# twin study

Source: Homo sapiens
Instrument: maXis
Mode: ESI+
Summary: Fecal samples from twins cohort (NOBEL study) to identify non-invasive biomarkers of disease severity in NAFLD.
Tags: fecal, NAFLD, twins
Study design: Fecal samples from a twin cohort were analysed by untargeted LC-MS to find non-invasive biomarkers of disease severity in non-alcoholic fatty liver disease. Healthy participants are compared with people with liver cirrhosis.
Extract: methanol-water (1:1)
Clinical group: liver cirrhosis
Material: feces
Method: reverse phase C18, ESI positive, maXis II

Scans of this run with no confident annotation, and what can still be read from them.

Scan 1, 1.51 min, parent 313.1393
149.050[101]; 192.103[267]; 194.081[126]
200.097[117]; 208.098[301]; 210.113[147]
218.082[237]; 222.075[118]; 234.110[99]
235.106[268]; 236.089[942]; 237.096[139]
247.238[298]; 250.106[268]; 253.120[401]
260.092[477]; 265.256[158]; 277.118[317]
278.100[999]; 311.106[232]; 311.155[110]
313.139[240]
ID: Ion formula probably C14H21N2O6+. This scan alone may not settle the call.

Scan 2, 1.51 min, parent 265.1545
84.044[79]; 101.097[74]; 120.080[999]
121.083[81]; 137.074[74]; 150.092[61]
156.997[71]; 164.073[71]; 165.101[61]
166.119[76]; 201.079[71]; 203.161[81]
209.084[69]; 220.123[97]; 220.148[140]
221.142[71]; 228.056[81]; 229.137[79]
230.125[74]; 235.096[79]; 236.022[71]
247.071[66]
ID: Ion formula probably C14H21N2O3+. Likely class: Carboxylic acids and derivatives.
Peaks:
  m/z 165.101 C9H13N2O+ (loss of C5H8O2)
  m/z 150.092 C9H12NO+ (loss of C5H9NO2)
  m/z 120.080 C8H10N+ (loss of C6H11NO3)
  m/z 84.044 C4H6NO+ (loss of C10H15NO2)

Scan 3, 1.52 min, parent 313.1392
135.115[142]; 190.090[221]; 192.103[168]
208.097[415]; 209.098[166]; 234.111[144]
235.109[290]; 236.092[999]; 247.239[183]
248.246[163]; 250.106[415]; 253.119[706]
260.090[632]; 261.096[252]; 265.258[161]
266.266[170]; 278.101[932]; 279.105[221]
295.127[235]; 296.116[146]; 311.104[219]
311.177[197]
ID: Ion formula probably C14H21N2O6+.
